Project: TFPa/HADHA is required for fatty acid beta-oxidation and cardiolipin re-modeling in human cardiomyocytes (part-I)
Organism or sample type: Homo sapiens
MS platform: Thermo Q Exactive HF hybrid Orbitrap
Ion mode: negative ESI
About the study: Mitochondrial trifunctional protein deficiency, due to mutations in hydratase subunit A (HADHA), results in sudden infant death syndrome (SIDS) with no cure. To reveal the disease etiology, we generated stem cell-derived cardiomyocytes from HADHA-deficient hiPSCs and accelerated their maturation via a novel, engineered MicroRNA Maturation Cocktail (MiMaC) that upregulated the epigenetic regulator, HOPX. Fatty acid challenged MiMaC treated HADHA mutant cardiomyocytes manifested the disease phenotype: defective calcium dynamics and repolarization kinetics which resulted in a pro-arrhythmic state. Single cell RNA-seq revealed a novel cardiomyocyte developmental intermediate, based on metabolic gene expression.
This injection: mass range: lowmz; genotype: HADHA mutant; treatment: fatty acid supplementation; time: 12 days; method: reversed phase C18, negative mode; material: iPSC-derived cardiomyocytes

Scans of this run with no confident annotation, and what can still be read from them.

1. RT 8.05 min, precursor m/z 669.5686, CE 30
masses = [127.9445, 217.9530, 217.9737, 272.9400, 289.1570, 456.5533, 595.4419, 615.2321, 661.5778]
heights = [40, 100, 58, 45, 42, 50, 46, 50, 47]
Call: Ion formula probably C40H77O7-. Some main peaks are unassigned, so the spectrum may be mixed.

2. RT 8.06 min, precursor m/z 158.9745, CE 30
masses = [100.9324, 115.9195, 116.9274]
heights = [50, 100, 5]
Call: Likely inorganic or metal-containing ion. Estimated probability 0.80.

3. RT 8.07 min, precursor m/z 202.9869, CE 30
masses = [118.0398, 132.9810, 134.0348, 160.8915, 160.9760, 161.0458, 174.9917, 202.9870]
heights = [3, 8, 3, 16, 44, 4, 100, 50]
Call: Mass differences fit CO to 174.9917, C2H2O to 160.9760. Candidate ion formulas, none certain: C6H4ClN2O4- (score 0.58, explains 65%).

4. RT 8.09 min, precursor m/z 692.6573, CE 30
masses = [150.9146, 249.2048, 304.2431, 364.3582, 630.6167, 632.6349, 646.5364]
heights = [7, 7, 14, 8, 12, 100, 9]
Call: Mass differences fit C2H4O2 to 632.6349. Ion formula probably C44H86NO4-. This scan alone may not settle the call. Estimated probability 0.88.

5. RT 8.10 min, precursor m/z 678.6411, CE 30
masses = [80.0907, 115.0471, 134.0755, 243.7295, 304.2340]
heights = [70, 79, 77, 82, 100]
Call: Ion formula probably C43H84NO4-. This scan alone may not settle the call. Some main peaks are unassigned, so the spectrum may be mixed.

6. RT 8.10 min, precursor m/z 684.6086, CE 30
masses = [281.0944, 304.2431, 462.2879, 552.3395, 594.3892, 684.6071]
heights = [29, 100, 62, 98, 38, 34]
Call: Ion formula probably C42H83ClNO3-. This ion alone may not settle the call. Some main peaks are unassigned, so the spectrum may be mixed.

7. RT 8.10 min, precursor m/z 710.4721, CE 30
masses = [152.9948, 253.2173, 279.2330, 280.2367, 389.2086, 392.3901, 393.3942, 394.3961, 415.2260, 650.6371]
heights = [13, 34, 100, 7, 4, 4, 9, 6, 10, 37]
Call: Likely multiply charged ion. This ion alone may not settle the call. Estimated probability 0.90.

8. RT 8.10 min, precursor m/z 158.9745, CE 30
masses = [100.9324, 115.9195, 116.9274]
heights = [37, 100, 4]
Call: Likely inorganic or metal-containing ion. Estimated probability 0.80.

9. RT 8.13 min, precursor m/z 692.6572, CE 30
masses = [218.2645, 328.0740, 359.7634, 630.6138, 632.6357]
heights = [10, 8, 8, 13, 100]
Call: Mass differences fit C2H4O2 to 632.6357. Ion formula probably C44H86NO4-. This scan alone may not settle the call. Estimated probability 0.88.

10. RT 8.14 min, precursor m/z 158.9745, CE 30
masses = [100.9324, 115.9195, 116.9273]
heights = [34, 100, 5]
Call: Likely inorganic or metal-containing ion. Estimated probability 0.80.

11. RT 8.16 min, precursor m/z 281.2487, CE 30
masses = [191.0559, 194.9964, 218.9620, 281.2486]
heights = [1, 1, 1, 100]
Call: Ion formula probably C18H33O2-.

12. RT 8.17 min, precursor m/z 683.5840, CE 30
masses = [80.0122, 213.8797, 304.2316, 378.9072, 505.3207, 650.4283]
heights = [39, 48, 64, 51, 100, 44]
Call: Ion formula probably C41H79O7-. Some main peaks are unassigned, so the spectrum may be mixed.

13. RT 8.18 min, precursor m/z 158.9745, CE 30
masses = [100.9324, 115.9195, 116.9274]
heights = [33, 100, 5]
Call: Likely inorganic or metal-containing ion. Estimated probability 0.80.

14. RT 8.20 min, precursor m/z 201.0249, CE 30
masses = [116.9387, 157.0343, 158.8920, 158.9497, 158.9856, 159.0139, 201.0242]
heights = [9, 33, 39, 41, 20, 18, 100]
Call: Likely inorganic or metal-containing ion. Estimated probability 0.80.

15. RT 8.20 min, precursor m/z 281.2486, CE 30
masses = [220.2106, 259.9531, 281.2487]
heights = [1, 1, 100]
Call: Ion formula probably C18H33O2-. May be an in-source fragment.

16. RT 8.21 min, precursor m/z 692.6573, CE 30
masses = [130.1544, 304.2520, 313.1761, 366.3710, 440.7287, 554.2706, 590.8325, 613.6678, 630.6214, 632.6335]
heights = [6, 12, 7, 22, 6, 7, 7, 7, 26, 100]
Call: Ion formula probably C44H86NO4-. This scan alone may not settle the call. Estimated probability 0.88.

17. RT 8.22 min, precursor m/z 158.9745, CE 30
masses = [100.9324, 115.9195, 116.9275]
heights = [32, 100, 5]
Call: Likely inorganic or metal-containing ion. Estimated probability 0.80.

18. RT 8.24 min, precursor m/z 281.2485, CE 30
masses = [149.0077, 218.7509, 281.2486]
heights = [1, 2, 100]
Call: Ion formula probably C18H33O2-. May be an in-source fragment.

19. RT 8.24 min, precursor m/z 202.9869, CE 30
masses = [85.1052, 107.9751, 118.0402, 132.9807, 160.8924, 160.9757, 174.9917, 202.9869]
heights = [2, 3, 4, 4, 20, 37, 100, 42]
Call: Mass differences fit CO to 174.9917, C2H2O to 160.9757. Candidate ion formulas, none certain: C6H4ClN2O4- (score 0.53, explains 65%).

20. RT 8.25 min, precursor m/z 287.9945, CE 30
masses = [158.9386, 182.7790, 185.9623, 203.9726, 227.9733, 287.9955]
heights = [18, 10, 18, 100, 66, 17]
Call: Likely inorganic or metal-containing ion. Estimated probability 0.80.

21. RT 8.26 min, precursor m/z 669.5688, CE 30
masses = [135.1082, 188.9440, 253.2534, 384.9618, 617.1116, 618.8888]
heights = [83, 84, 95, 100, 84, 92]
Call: Ion formula probably C40H77O7-. Some main peaks are unassigned, so the spectrum may be mixed.

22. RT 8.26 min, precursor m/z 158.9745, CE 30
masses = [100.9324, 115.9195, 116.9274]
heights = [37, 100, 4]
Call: Likely inorganic or metal-containing ion. Estimated probability 0.80.

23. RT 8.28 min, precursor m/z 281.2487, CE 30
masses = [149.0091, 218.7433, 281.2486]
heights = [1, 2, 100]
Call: Ion formula probably C18H33O2-. May be an in-source fragment.

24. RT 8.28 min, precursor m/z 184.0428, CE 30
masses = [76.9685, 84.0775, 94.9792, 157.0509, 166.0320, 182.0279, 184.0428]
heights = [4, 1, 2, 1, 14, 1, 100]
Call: Mass differences fit H2O to 166.0320.

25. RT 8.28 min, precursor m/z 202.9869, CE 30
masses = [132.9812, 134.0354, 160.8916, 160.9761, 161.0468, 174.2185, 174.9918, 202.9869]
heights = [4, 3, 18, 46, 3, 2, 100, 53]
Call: Mass differences fit CO to 174.9918, C2H2O to 160.9761. Candidate ion formulas, none certain: C6H4ClN2O4- (score 0.54, explains 67%).

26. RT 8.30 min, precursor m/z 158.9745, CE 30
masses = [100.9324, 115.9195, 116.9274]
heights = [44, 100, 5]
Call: Likely inorganic or metal-containing ion. Estimated probability 0.80.

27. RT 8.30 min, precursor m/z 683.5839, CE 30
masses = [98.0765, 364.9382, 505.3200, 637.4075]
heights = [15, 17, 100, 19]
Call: Ion formula probably C41H79O7-. Some main peaks are unassigned, so the spectrum may be mixed.

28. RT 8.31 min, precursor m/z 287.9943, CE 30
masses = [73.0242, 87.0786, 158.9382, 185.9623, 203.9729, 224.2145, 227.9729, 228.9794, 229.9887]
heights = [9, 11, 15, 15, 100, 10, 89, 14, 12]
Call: Likely inorganic or metal-containing ion. Estimated probability 0.80.

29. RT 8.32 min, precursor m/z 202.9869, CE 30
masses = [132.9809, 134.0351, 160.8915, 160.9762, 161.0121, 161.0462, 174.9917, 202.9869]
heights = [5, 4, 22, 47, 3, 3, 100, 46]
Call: Mass differences fit CO to 174.9917, C2H2O to 160.9762. Candidate ion formulas, none certain: C5H4N2O5P- (score 0.58, explains 65%).

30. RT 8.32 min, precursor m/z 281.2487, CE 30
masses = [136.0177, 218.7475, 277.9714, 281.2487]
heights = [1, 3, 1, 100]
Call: Ion formula probably C18H33O2-.
